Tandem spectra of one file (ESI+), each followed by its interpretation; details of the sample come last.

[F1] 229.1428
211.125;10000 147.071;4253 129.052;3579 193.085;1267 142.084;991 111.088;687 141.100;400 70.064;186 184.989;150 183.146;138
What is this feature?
Tentative composition C12H21O4+. A better scan would help confirm this. Some main peaks are unassigned, so the spectrum may be mixed. Retention 4.4 min.

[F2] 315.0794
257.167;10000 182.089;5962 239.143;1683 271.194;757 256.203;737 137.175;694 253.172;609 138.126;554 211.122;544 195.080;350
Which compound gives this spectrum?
Tentative composition C10H16N2NaO8+. A better scan would help confirm this. Some main peaks are unassigned, so the spectrum may be mixed. Retention 3.4 min.

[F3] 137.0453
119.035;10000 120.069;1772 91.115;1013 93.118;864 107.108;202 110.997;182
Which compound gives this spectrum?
Tentative composition C4H9O5+. Estimated probability 0.58. Retention 3.7 min.
Peaks: 119.035 C4H7O4+ loss of H2O

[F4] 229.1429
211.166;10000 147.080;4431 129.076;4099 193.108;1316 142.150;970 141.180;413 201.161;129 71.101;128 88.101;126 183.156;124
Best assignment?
Tentative composition C12H21O4+. A better scan would help confirm this. Some main peaks are unassigned, so the spectrum may be mixed. Retention 4.4 min.

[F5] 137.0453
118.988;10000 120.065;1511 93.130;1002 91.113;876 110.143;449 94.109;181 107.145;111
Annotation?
Tentative composition C5H5N4O+. A better scan would help confirm this. Some main peaks are unassigned, so the spectrum may be mixed. Retention 3.5 min.

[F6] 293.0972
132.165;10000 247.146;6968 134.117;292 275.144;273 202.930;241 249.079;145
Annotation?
Reads as metal adduct ion. A better scan would help confirm this. Estimated probability 0.74. Retention 3.6 min.

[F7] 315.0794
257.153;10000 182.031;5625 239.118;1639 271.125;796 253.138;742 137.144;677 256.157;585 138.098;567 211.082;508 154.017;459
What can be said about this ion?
Tentative composition C10H16N2NaO8+. A better scan would help confirm this. Some main peaks are unassigned, so the spectrum may be mixed. Retention 3.6 min.

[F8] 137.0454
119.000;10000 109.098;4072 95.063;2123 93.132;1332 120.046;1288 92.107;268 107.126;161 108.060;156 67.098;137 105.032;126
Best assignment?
Tentative composition C5H5N4O+. A better scan would help confirm this. Some main peaks are unassigned, so the spectrum may be mixed. Retention 3.4 min.

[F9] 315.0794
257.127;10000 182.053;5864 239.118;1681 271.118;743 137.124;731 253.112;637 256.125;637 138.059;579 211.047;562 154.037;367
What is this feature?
Ion formula C10H16N2NaO8+; adduct and structure open. A better scan would help confirm this. Some main peaks are unassigned, so the spectrum may be mixed. Retention 3.3 min.

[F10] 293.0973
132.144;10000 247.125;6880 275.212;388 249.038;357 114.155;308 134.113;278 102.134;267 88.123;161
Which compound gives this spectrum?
Tentative composition C10H17N2O8+. This ion alone may not settle the call. Some main peaks are unassigned, so the spectrum may be mixed. Retention 4.4 min.

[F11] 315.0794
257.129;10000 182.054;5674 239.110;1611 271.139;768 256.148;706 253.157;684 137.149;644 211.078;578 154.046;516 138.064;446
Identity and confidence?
Tentative composition C10H16N2NaO8+. A better scan would help confirm this. Some main peaks are unassigned, so the spectrum may be mixed. Retention 3.4 min.

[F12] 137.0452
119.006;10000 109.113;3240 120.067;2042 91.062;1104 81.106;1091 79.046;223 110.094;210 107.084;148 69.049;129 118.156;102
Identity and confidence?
Tentative composition C5H5N4O+. A better scan would help confirm this. Some main peaks are unassigned, so the spectrum may be mixed. Retention 3.9 min.

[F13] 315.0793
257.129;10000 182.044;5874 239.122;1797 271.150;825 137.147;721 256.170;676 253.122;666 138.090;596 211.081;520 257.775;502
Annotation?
Ion formula C10H16N2NaO8+; adduct and structure open. A better scan would help confirm this. Some main peaks are unassigned, so the spectrum may be mixed. Retention 3.3 min.

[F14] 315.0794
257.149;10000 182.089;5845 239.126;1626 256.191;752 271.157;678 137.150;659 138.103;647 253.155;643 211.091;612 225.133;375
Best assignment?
Tentative composition C10H16N2NaO8+. A better scan would help confirm this. Some main peaks are unassigned, so the spectrum may be mixed. Retention 3.5 min.

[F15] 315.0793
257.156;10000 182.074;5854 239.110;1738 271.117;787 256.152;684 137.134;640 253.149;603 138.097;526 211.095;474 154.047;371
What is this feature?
Tentative composition C10H16N2NaO8+. A better scan would help confirm this. Some main peaks are unassigned, so the spectrum may be mixed. Retention 3.5 min.

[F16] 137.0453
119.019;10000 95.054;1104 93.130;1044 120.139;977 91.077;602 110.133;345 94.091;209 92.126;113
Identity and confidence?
Tentative composition C4H9O5+. A better scan would help confirm this. Some main peaks are unassigned, so the spectrum may be mixed. Retention 3.7 min.

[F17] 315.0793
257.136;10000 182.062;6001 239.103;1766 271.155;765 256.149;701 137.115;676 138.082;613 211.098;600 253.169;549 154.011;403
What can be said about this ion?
Tentative composition C10H16N2NaO8+. A better scan would help confirm this. Some main peaks are unassigned, so the spectrum may be mixed. Retention 3.4 min.

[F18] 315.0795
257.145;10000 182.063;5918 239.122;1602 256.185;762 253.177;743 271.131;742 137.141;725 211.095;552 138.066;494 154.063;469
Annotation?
Tentative composition C10H16N2NaO8+. A better scan would help confirm this. Some main peaks are unassigned, so the spectrum may be mixed. Retention 3.6 min.

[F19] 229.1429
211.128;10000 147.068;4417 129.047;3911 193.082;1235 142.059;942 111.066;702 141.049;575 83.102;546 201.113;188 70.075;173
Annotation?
Tentative composition C12H21O4+. A better scan would help confirm this. Some main peaks are unassigned, so the spectrum may be mixed. Retention 4.4 min.

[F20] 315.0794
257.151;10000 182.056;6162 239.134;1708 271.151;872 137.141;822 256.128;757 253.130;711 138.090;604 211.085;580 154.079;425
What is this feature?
Tentative composition C10H16N2NaO8+. A better scan would help confirm this. Some main peaks are unassigned, so the spectrum may be mixed. Retention 3.5 min.

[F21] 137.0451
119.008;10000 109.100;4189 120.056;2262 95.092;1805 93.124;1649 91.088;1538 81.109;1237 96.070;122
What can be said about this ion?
Tentative composition C4H9O5+. A better scan would help confirm this. Some main peaks are unassigned, so the spectrum may be mixed. Retention 3.9 min.

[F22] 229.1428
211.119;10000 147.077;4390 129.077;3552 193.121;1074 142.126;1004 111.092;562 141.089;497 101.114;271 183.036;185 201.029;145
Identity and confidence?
Tentative composition C12H21O4+. A better scan would help confirm this. Some main peaks are unassigned, so the spectrum may be mixed. Retention 4.4 min.

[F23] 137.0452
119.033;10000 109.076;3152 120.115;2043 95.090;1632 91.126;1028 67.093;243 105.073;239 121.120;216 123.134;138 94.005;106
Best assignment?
Tentative composition C4H9O5+. Estimated probability 0.78. Retention 3.8 min.
Peaks: 119.033 C4H7O4+ loss of H2O

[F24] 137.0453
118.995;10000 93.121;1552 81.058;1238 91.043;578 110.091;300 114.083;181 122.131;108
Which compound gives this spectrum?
Tentative composition C4H9O5+. A better scan would help confirm this. Some main peaks are unassigned, so the spectrum may be mixed. Retention 3.7 min.

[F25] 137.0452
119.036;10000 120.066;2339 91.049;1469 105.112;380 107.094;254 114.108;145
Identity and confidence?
Tentative composition C5H5N4O+. Estimated probability 0.78. Retention 3.9 min.
Peaks: 119.036 C5H3N4+ loss of H2O
Ranked candidates for C5H4N4O [M+H]+: Allopurinol, Oc1ncnc2n[nH]cc12, p=26%; Hypoxanthine, Oc1ncnc2nc[nH]c12, p=4%; none of these, p=70%

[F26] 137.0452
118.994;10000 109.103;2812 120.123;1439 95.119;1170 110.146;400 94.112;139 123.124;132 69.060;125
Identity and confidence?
Tentative composition C5H5N4O+. A better scan would help confirm this. Some main peaks are unassigned, so the spectrum may be mixed. Retention 3.8 min.

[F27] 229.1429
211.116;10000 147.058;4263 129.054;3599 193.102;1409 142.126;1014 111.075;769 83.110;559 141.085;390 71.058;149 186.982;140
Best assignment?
Tentative composition C12H21O4+. A better scan would help confirm this. Some main peaks are unassigned, so the spectrum may be mixed. Retention 4.4 min.

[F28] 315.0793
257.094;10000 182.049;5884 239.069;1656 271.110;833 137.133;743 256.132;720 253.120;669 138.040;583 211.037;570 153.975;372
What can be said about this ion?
Tentative composition C10H16N2NaO8+. A better scan would help confirm this. Some main peaks are unassigned, so the spectrum may be mixed. Retention 3.5 min.

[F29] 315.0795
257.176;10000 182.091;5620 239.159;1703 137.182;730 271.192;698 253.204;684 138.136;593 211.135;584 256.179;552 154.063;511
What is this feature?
Tentative composition C10H16N2NaO8+. A better scan would help confirm this. Some main peaks are unassigned, so the spectrum may be mixed. Retention 3.4 min.

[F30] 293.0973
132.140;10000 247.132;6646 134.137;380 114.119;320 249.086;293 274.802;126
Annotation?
Tentative composition C10H17N2O8+. This ion alone may not settle the call. Some main peaks are unassigned, so the spectrum may be mixed. Retention 4.3 min.

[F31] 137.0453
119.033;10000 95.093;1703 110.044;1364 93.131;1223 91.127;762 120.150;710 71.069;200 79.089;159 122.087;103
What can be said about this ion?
Tentative composition C4H9O5+. Estimated probability 0.73. Retention 3.7 min.
Peaks: 119.033 C4H7O4+ loss of H2O

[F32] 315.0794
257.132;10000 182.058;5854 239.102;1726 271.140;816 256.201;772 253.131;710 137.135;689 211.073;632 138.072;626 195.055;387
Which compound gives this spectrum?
Tentative composition C10H16N2NaO8+. A better scan would help confirm this. Some main peaks are unassigned, so the spectrum may be mixed. Retention 3.4 min.

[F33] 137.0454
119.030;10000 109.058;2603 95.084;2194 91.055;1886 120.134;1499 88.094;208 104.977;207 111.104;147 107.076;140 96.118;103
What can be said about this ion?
Tentative composition C5H5N4O+. Some main peaks are unassigned, so the spectrum may be mixed. Retention 3.6 min.

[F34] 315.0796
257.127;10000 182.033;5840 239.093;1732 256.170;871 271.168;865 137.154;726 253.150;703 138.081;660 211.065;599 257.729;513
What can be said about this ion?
Tentative composition C10H16N2NaO8+. A better scan would help confirm this. Some main peaks are unassigned, so the spectrum may be mixed. Retention 3.4 min.

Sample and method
Acquired on: LTQ Orbitrap Velos (Thermo Scientific)
Preparation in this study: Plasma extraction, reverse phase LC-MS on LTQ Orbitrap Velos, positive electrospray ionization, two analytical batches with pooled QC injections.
Sample metadata: run type: pooled QC
Project: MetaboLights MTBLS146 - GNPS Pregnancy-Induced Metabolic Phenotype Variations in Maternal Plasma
